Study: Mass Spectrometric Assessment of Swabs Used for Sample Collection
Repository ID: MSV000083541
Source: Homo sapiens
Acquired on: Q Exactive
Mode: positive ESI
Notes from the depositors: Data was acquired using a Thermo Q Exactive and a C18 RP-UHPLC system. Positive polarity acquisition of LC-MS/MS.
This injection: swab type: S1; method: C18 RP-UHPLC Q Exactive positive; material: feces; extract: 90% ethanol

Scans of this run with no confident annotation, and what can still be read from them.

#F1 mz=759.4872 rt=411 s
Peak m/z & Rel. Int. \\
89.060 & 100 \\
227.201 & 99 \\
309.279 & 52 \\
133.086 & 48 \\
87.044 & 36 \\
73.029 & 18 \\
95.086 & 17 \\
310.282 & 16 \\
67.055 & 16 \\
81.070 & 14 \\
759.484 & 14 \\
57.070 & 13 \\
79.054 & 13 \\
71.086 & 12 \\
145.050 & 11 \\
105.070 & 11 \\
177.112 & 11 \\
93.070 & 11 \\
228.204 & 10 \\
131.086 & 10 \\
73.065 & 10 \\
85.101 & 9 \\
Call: Formula candidates: C40H71O13+ (92% of fragment height). The first would be C40H70O13 as [M+H]+. Under C40H71O13+: main product ions: 309.279 C20H37O2+, 227.201 C14H27O2+, 145.050 C6H9O4+, 131.086 C10H11+, 105.070 C8H9+, 95.086 C7H11+, 93.070 C7H9+, 89.060 C4H9O2+, 87.044 C4H7O2+, 85.101 C6H13+, 81.070 C6H9+, 79.054 C6H7+, 73.065 C4H9O+, 73.029 C3H5O2+, 71.086 C5H11+, 67.055 C5H7+, 57.070 C4H9+.

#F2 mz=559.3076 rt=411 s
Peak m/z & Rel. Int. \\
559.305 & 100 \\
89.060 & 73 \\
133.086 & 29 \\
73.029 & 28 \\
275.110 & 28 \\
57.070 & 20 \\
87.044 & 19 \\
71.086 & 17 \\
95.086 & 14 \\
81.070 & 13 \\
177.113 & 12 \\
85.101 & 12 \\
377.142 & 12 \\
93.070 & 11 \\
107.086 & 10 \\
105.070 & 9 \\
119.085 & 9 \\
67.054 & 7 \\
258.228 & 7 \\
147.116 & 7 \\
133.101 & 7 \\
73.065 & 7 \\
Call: Low-mass fragments fit 119.085 C9H11+, 107.086 C8H11+, 105.070 C8H9+, 95.086 C7H11+, 93.070 C7H9+, 89.060 C4H9O2+, 87.044 C4H7O2+, 85.101 C6H13+, 81.070 C6H9+, 73.065 C4H9O+, 73.029 C3H5O2+, 71.086 C5H11+, 67.054 C5H7+, 57.070 C4H9+. Formula candidates: C26H48NaO11+ (93% of fragment height).

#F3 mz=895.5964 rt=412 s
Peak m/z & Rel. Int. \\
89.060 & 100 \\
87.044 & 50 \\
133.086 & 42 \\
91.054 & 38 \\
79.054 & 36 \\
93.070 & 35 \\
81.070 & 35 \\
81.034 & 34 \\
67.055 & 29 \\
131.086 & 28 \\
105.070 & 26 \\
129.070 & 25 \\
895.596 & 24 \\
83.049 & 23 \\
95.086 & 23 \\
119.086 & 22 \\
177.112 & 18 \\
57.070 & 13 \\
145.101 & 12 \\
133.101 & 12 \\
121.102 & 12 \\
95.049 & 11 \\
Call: Low-mass fragments fit 145.101 C11H13+, 131.086 C10H11+, 129.070 C10H9+, 121.102 C9H13+, 119.086 C9H11+, 105.070 C8H9+, 95.086 C7H11+, 95.049 C6H7O+, 93.070 C7H9+, 91.054 C7H7+, 89.060 C4H9O2+, 87.044 C4H7O2+, 83.049 C5H7O+, 81.070 C6H9+, 81.034 C5H5O+, 79.054 C6H7+, 67.055 C5H7+, 57.070 C4H9+.

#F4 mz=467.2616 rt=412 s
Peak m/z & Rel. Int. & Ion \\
467.260 & 100 & precursor \\
407.240 & 70 & C21H36NaO6+ \\
347.220 & 34 & C19H32NaO4+ \\
95.086 & 31 & C7H11+ \\
227.201 & 30 & C14H27O2+ \\
81.070 & 25 & C6H9+ \\
149.133 & 23 & C11H17+ \\
205.195 & 23 & C15H25+ \\
228.204 & 22 &  \\
121.101 & 22 & C9H13+ \\
93.070 & 22 & C7H9+ \\
135.117 & 21 & C10H15+ \\
89.060 & 19 & C4H9O2+ \\
109.101 & 19 & C8H13+ \\
107.086 & 18 & C8H11+ \\
67.055 & 18 & C5H7+ \\
287.197 & 12 &  \\
79.054 & 12 & C6H7+ \\
123.117 & 11 & C9H15+ \\
57.070 & 10 & C4H9+ \\
71.086 & 10 & C5H11+ \\
133.086 & 9 &  \\
Call: Ion C23H40NaO8+, likely [M+Na]+ of C23H40O8; structure open.

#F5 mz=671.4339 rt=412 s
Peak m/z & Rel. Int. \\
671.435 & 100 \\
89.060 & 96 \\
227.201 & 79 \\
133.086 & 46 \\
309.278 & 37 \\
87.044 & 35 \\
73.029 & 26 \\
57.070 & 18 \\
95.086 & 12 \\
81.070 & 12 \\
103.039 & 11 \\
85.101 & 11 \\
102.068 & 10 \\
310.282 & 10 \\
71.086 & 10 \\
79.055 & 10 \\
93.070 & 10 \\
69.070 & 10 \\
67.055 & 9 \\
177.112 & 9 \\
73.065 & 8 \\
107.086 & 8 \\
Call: Low-mass fragments fit 107.086 C8H11+, 103.039 C4H7O3+, 95.086 C7H11+, 93.070 C7H9+, 89.060 C4H9O2+, 87.044 C4H7O2+, 85.101 C6H13+, 81.070 C6H9+, 79.055 C6H7+, 73.065 C4H9O+, 73.029 C3H5O2+, 71.086 C5H11+, 69.070 C5H9+, 67.055 C5H7+, 57.070 C4H9+. Formula candidates: C36H63O11+ (96% of fragment height).

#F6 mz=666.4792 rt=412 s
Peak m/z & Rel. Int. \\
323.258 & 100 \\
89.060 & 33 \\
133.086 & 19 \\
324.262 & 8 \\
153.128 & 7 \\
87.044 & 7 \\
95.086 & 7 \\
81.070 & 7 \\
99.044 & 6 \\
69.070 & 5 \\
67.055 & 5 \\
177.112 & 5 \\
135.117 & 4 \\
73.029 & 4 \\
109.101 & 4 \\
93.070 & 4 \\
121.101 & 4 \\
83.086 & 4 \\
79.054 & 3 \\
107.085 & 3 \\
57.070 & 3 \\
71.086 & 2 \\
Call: Low-mass fragments fit 153.128 C10H17O+, 99.044 C5H7O2+, 95.086 C7H11+, 89.060 C4H9O2+, 87.044 C4H7O2+, 81.070 C6H9+, 69.070 C5H9+.

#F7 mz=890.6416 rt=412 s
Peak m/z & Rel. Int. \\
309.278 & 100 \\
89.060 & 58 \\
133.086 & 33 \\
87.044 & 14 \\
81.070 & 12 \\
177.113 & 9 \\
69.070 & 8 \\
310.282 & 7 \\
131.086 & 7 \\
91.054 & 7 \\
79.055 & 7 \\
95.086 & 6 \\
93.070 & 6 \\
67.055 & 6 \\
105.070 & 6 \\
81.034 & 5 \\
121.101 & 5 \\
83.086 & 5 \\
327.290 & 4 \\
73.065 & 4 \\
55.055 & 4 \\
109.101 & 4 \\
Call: Low-mass fragments fit 131.086 C10H11+, 105.070 C8H9+, 95.086 C7H11+, 93.070 C7H9+, 91.054 C7H7+, 89.060 C4H9O2+, 87.044 C4H7O2+, 81.070 C6H9+, 81.034 C5H5O+, 79.055 C6H7+, 69.070 C5H9+, 67.055 C5H7+.

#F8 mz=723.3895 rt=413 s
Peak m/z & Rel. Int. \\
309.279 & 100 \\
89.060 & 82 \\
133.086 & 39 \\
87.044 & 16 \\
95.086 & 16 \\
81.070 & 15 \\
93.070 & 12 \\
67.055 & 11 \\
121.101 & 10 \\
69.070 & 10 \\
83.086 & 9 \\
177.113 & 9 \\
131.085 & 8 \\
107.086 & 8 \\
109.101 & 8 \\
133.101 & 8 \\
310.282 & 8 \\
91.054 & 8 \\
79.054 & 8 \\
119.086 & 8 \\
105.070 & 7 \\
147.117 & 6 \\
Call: Low-mass fragments fit 147.117 C11H15+, 131.085 C10H11+, 121.101 C9H13+, 119.086 C9H11+, 109.101 C8H13+, 107.086 C8H11+, 105.070 C8H9+, 95.086 C7H11+, 93.070 C7H9+, 91.054 C7H7+, 89.060 C4H9O2+, 87.044 C4H7O2+, 83.086 C6H11+, 81.070 C6H9+, 79.054 C6H7+, 69.070 C5H9+, 67.055 C5H7+. Formula candidates: C33H59N2O15+ (96% of fragment height).

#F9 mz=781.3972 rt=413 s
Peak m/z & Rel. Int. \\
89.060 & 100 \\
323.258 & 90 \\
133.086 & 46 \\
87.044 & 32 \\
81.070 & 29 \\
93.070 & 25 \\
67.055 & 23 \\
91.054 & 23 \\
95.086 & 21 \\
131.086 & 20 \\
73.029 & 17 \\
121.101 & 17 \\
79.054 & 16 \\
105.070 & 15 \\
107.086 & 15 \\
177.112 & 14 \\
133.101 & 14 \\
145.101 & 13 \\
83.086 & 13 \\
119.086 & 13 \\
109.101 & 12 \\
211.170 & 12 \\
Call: Low-mass fragments fit 145.101 C11H13+, 131.086 C10H11+, 121.101 C9H13+, 119.086 C9H11+, 109.101 C8H13+, 107.086 C8H11+, 105.070 C8H9+, 95.086 C7H11+, 93.070 C7H9+, 91.054 C7H7+, 89.060 C4H9O2+, 87.044 C4H7O2+, 83.086 C6H11+, 81.070 C6H9+, 79.054 C6H7+, 73.029 C3H5O2+, 67.055 C5H7+.

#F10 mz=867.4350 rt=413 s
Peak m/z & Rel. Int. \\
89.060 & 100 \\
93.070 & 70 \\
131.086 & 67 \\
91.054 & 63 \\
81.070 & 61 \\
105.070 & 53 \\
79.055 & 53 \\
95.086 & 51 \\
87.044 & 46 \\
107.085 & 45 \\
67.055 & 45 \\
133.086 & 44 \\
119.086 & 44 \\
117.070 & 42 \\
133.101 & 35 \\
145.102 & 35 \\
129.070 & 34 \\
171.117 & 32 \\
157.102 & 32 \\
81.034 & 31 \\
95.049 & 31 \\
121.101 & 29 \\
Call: Low-mass fragments fit 171.117 C13H15+, 157.102 C12H13+, 145.102 C11H13+, 131.086 C10H11+, 129.070 C10H9+, 121.101 C9H13+, 119.086 C9H11+, 117.070 C9H9+, 107.085 C8H11+, 105.070 C8H9+, 95.086 C7H11+, 95.049 C6H7O+, 93.070 C7H9+, 91.054 C7H7+, 89.060 C4H9O2+, 87.044 C4H7O2+, 81.070 C6H9+, 81.034 C5H5O+, 79.055 C6H7+, 67.055 C5H7+.

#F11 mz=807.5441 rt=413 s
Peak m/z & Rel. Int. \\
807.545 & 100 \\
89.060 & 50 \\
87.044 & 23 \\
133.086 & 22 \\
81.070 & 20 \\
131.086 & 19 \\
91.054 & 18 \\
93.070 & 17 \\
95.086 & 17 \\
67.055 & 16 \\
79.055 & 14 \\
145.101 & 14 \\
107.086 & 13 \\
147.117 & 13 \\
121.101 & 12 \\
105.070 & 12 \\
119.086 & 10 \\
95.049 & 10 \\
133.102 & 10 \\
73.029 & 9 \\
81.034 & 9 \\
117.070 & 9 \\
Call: Low-mass fragments fit 147.117 C11H15+, 145.101 C11H13+, 131.086 C10H11+, 121.101 C9H13+, 119.086 C9H11+, 117.070 C9H9+, 107.086 C8H11+, 105.070 C8H9+, 95.086 C7H11+, 95.049 C6H7O+, 93.070 C7H9+, 91.054 C7H7+, 89.060 C4H9O2+, 87.044 C4H7O2+, 81.070 C6H9+, 81.034 C5H5O+, 79.055 C6H7+, 73.029 C3H5O2+, 67.055 C5H7+.

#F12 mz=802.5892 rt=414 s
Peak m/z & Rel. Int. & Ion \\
309.278 & 100 & C20H37O2+ \\
89.060 & 34 & C4H9O2+ \\
133.086 & 20 &  \\
310.282 & 9 &  \\
69.070 & 5 & C5H9+ \\
95.086 & 5 & C7H11+ \\
87.044 & 5 & C4H7O2+ \\
81.070 & 5 & C6H9+ \\
327.289 & 5 & C20H39O3+ \\
177.112 & 4 &  \\
83.086 & 4 & C6H11+ \\
199.169 & 4 &  \\
97.101 & 3 &  \\
109.101 & 3 &  \\
67.055 & 3 &  \\
121.101 & 3 &  \\
93.070 & 2 &  \\
135.117 & 2 &  \\
99.044 & 2 &  \\
Call: Best ion formula, uncertain: C40H84NO14+. This ion alone may not settle the call.

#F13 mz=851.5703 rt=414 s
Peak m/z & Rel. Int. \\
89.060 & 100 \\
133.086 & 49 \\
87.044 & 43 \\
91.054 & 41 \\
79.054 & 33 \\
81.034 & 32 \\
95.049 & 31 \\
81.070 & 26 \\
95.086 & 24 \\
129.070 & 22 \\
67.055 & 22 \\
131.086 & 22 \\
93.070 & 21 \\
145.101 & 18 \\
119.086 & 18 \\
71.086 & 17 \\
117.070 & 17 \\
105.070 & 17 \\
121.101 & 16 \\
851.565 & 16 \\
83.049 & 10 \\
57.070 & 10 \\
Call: Low-mass fragments fit 145.101 C11H13+, 131.086 C10H11+, 129.070 C10H9+, 121.101 C9H13+, 119.086 C9H11+, 117.070 C9H9+, 105.070 C8H9+, 95.086 C7H11+, 95.049 C6H7O+, 93.070 C7H9+, 91.054 C7H7+, 89.060 C4H9O2+, 87.044 C4H7O2+, 83.049 C5H7O+, 81.070 C6H9+, 81.034 C5H5O+, 79.054 C6H7+, 71.086 C5H11+, 67.055 C5H7+, 57.070 C4H9+.

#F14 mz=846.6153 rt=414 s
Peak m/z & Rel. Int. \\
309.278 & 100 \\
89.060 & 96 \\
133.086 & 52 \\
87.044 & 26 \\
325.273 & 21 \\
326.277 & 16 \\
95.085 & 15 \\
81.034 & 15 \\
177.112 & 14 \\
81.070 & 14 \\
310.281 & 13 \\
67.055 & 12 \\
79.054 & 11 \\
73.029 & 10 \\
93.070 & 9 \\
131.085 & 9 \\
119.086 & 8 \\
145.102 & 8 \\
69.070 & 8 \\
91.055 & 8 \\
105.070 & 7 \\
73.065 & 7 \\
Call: Low-mass fragments fit 145.102 C11H13+, 131.085 C10H11+, 119.086 C9H11+, 105.070 C8H9+, 95.085 C7H11+, 93.070 C7H9+, 91.055 C7H7+, 89.060 C4H9O2+, 87.044 C4H7O2+, 81.070 C6H9+, 81.034 C5H5O+, 79.054 C6H7+, 73.065 C4H9O+, 73.029 C3H5O2+, 69.070 C5H9+, 67.055 C5H7+.

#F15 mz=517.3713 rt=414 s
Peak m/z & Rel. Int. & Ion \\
323.258 & 100 &  \\
89.060 & 81 & C4H9O2+ \\
133.086 & 35 &  \\
57.070 & 30 & C4H9+ \\
71.086 & 25 & C5H11+ \\
103.039 & 21 & C4H7O3+ \\
85.101 & 19 & C6H13+ \\
87.044 & 19 & C4H7O2+ \\
73.029 & 16 & C3H5O2+ \\
69.070 & 13 & C5H9+ \\
431.155 & 9 &  \\
324.261 & 9 &  \\
95.086 & 8 & C7H11+ \\
471.331 & 8 & C24H48NaO7+ \\
81.070 & 8 & C6H9+ \\
131.070 & 8 & C6H11O3+ \\
55.055 & 7 & C4H7+ \\
67.055 & 7 & C5H7+ \\
83.086 & 7 & C6H11+ \\
121.101 & 7 & C9H13+ \\
153.127 & 7 & C10H17O+ \\
177.112 & 6 &  \\
Call: Best ion formula, uncertain: C26H54NaO8+. This ion alone may not settle the call.

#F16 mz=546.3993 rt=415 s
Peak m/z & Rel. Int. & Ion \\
89.060 & 100 &  \\
133.086 & 57 &  \\
71.086 & 32 & C5H11+ \\
121.065 & 25 & C8H9O+ \\
85.101 & 20 & C6H13+ \\
291.232 & 20 & C19H31O2+ \\
87.044 & 19 & C4H7O2+ \\
177.112 & 17 &  \\
165.091 & 17 & C10H13O2+ \\
57.070 & 15 & C4H9+ \\
247.206 & 14 & C17H27O+ \\
95.086 & 10 & C7H11+ \\
289.253 & 10 & C20H33O+ \\
81.070 & 10 & C6H9+ \\
147.080 & 9 & C10H11O+ \\
121.101 & 9 & C9H13+ \\
271.242 & 9 & C20H31+ \\
135.117 & 8 & C10H15+ \\
107.086 & 8 & C8H11+ \\
403.232 & 7 & C20H35O8+ \\
93.070 & 7 & C7H9+ \\
209.117 & 7 & C12H17O3+ \\
Call: Tentatively CCCCCCCCCc1ccc(OCCOCCOCCOCCOCCOCCOCCO)cc1 (C29H52O8, [M+NH4]+). Likely class: Phenol ethers.
Structure candidates for C29H52O8 [M+NH4]+, most likely first: CCCCCCCCCc1ccc(OCCOCCOCCOCCOCCOCCOCCO)cc1 (0.52); CCCCCCC(C)(C)c1ccc(OCCOCCOCCOCCOCCOCCOCCO)cc1 (0.09); CCC(C)CCC(CC)c1ccc(OCCOCCOCCOCCOCCOCCOCCO)cc1 (0.04); other (0.35)

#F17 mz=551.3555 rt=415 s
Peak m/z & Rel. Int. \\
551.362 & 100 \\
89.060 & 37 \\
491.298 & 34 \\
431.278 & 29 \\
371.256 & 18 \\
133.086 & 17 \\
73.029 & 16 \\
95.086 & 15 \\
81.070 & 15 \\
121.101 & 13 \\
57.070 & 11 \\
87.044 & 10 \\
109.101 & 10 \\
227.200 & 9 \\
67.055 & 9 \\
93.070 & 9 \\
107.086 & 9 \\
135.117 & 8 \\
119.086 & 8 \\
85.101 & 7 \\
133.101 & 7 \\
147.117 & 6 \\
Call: Low-mass fragments fit 147.117 C11H15+, 135.117 C10H15+, 121.101 C9H13+, 119.086 C9H11+, 109.101 C8H13+, 107.086 C8H11+, 95.086 C7H11+, 93.070 C7H9+, 89.060 C4H9O2+, 87.044 C4H7O2+, 85.101 C6H13+, 81.070 C6H9+, 73.029 C3H5O2+, 67.055 C5H7+, 57.070 C4H9+. Formula candidates: C29H52NaO8+ (100% of fragment height).

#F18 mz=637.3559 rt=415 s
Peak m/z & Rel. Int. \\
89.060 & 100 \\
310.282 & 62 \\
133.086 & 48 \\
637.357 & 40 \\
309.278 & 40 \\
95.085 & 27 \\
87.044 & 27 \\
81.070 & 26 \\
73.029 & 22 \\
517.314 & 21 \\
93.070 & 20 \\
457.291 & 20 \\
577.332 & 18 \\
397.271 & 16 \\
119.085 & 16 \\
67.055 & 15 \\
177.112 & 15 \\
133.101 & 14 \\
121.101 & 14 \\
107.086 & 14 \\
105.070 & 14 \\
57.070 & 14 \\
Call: Low-mass fragments fit 121.101 C9H13+, 119.085 C9H11+, 107.086 C8H11+, 105.070 C8H9+, 95.085 C7H11+, 93.070 C7H9+, 89.060 C4H9O2+, 87.044 C4H7O2+, 81.070 C6H9+, 73.029 C3H5O2+, 67.055 C5H7+, 57.070 C4H9+.

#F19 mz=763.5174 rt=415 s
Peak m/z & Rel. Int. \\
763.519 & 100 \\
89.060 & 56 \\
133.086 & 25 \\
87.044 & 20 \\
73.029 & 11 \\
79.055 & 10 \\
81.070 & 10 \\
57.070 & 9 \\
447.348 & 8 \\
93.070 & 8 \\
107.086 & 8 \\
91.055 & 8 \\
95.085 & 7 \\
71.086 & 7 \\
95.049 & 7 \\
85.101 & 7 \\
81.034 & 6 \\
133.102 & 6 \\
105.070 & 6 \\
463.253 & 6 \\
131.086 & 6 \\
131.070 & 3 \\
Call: Low-mass fragments fit 131.086 C10H11+, 131.070 C6H11O3+, 107.086 C8H11+, 105.070 C8H9+, 95.085 C7H11+, 95.049 C6H7O+, 93.070 C7H9+, 91.055 C7H7+, 89.060 C4H9O2+, 87.044 C4H7O2+, 85.101 C6H13+, 81.070 C6H9+, 81.034 C5H5O+, 79.055 C6H7+, 73.029 C3H5O2+, 71.086 C5H11+, 57.070 C4H9+.

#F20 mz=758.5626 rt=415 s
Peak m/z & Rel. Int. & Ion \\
309.279 & 100 & C20H37O2+ \\
89.060 & 38 & C4H9O2+ \\
133.086 & 22 &  \\
310.282 & 9 &  \\
87.044 & 7 & C4H7O2+ \\
327.289 & 6 & C20H39O3+ \\
199.169 & 6 & C12H23O2+ \\
177.112 & 6 &  \\
83.086 & 5 & C6H11+ \\
95.085 & 5 & C7H11+ \\
81.070 & 5 & C6H9+ \\
69.070 & 5 & C5H9+ \\
97.101 & 4 &  \\
73.029 & 3 &  \\
121.101 & 3 &  \\
67.055 & 3 &  \\
200.173 & 3 &  \\
135.117 & 3 &  \\
57.070 & 3 &  \\
109.101 & 3 &  \\
215.128 & 2 &  \\
93.070 & 2 &  \\
Call: Best ion formula, uncertain: C38H80NO13+.

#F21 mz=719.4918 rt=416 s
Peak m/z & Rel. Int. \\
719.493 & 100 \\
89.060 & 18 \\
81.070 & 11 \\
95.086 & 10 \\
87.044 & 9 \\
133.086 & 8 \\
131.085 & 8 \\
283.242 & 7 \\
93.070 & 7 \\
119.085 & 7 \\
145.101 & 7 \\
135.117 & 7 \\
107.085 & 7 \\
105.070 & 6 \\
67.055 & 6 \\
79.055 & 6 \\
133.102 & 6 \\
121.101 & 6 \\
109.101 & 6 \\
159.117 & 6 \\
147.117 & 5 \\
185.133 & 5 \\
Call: Low-mass fragments fit 159.117 C12H15+, 147.117 C11H15+, 145.101 C11H13+, 135.117 C10H15+, 131.085 C10H11+, 121.101 C9H13+, 119.085 C9H11+, 109.101 C8H13+, 107.085 C8H11+, 105.070 C8H9+, 95.086 C7H11+, 93.070 C7H9+, 89.060 C4H9O2+, 87.044 C4H7O2+, 81.070 C6H9+, 79.055 C6H7+, 67.055 C5H7+. Formula candidates: C38H71O12+ (100% of fragment height).

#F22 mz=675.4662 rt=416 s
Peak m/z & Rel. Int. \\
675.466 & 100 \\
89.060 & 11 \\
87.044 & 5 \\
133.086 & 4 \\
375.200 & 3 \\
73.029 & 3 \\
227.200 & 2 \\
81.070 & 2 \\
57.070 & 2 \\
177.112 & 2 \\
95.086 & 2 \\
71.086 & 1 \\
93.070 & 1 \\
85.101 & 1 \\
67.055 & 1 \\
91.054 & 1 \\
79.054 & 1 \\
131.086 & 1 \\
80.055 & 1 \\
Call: Formula candidates: C36H67O11+ (90% of fragment height). The first would be C36H66O11 as [M+H]+. Under C36H67O11+: fragment formulas: 227.200 C14H27O2+, 131.086 C10H11+, 95.086 C7H11+, 93.070 C7H9+, 91.054 C7H7+, 89.060 C4H9O2+, 87.044 C4H7O2+, 85.101 C6H13+, 81.070 C6H9+, 79.054 C6H7+, 73.029 C3H5O2+, 71.086 C5H11+, 67.055 C5H7+, 57.070 C4H9+.
